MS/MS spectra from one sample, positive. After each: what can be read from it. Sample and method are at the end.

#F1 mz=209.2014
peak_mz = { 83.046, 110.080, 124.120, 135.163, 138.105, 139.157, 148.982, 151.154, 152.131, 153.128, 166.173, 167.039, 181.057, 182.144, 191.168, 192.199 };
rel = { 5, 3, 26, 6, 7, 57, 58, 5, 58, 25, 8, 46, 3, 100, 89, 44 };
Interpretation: Tentative composition C13H25N2+. This scan alone may not settle the call. RT = 28.8 min

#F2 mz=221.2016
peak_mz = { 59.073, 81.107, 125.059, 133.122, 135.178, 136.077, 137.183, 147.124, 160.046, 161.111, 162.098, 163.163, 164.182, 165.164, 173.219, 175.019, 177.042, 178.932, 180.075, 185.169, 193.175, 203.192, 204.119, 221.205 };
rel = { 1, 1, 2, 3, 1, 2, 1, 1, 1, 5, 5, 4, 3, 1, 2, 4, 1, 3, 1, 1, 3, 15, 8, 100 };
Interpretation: Precursor loses H2O to 203.192. Low-mass fragments fit 165.164 C12H21+. Formula: undetermined. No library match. RT = 28.9 min

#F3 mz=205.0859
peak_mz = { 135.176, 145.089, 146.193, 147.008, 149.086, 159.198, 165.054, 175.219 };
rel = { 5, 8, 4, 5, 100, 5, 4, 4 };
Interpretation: Composition C12H13O3+; not identified further. This scan alone may not settle the call. Much of the strong signal is not assigned to this ion. RT = 29.0 min

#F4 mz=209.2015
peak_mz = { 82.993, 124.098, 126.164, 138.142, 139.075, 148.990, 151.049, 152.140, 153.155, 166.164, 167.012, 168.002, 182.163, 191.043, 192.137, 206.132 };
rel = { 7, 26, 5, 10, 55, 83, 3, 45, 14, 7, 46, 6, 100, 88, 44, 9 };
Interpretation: Tentative composition C13H25N2+. This scan alone may not settle the call. RT = 29.0 min

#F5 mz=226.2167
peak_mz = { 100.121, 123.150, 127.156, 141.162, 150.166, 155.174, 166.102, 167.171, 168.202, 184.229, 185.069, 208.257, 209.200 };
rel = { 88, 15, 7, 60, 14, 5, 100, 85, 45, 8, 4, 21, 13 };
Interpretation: Tentative composition C14H28NO+. This scan alone may not settle the call. Much of the strong signal is not assigned to this ion. RT = 29.1 min

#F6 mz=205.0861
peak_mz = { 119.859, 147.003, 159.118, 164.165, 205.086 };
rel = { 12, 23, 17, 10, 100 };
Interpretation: Tentative composition C12H13O3+. This scan alone may not settle the call. RT = 29.2 min

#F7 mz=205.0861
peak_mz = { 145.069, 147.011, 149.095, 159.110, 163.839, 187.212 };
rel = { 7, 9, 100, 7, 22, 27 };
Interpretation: Tentative composition C12H13O3+. RT = 29.2 min.
Candidates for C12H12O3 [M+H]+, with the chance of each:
- 4-ethyl-7-methoxycoumarin, CCc1cc(=O)oc2cc(OC)ccc12 14%
- 7-methoxy-6,8-dimethylchromen-2-one, COc1c(C)cc2ccc(=O)oc2c1C 7%
- Cc1c2c(c(C=O)c3c1CCO3)OCC2 3%
- none of these 76%
Peaks:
- 149.095 = C10H13O+ (C2O2 lost)

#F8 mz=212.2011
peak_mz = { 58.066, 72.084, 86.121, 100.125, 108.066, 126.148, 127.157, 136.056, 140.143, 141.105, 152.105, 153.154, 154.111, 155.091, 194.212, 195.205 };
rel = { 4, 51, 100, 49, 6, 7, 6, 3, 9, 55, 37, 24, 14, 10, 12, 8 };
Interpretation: Tentative composition C13H26NO+. Much of the strong signal is not assigned to this ion. RT = 29.2 min

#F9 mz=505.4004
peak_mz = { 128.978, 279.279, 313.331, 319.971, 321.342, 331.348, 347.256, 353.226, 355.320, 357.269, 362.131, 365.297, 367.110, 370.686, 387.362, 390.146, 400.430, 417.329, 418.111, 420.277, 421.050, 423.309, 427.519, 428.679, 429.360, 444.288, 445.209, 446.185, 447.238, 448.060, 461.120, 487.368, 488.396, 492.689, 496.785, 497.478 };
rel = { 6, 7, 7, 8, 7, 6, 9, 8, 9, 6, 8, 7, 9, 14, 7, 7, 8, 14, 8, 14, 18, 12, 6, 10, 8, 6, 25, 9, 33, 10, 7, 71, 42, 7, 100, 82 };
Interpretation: Tentative composition C30H53N2O4+. This scan alone may not settle the call. RT = 29.2 min

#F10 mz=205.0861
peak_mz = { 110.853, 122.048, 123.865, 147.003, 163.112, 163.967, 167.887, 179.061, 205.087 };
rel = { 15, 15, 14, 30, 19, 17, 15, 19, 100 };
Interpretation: Tentative composition C12H13O3+. This scan alone may not settle the call. RT = 29.3 min

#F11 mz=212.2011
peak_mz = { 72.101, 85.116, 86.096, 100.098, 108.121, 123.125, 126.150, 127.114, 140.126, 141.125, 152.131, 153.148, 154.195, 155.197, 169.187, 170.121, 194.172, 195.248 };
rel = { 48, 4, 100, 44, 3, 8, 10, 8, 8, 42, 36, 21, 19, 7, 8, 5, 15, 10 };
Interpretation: Likely formula C13H25NO ([M+H]+, ion C13H26NO+). Much of the strong signal is not assigned to this ion. RT = 29.4 min

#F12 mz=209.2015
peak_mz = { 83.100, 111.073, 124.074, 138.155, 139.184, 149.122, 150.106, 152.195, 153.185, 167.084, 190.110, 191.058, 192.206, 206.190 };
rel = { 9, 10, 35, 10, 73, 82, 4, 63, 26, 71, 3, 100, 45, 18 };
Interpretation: Tentative composition C13H25N2+. This scan alone may not settle the call. RT = 29.4 min

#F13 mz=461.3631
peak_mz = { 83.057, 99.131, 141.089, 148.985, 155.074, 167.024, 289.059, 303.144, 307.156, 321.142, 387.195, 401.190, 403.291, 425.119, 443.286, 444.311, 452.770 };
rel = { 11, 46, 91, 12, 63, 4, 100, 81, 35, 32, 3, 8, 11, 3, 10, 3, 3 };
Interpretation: Tentative composition C29H49O4+. Another ion of the same compound would help confirm this. Much of the strong signal is not assigned to this ion. RT = 29.5 min

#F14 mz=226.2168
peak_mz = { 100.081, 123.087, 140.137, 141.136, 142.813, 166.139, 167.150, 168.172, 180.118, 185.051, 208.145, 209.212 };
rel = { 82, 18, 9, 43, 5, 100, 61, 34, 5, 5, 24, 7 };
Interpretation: Tentative composition C14H28NO+. This scan alone may not settle the call. Much of the strong signal is not assigned to this ion. RT = 29.5 min

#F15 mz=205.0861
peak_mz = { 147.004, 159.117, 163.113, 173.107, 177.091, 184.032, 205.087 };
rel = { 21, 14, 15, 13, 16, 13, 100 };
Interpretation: Composition C12H13O3+; not identified further. This scan alone may not settle the call. RT = 29.5 min

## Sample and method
Instrument: LTQ Velos ETD
Method: LC-MS/MS lipidomics, positive mode
Run type: blank
Study: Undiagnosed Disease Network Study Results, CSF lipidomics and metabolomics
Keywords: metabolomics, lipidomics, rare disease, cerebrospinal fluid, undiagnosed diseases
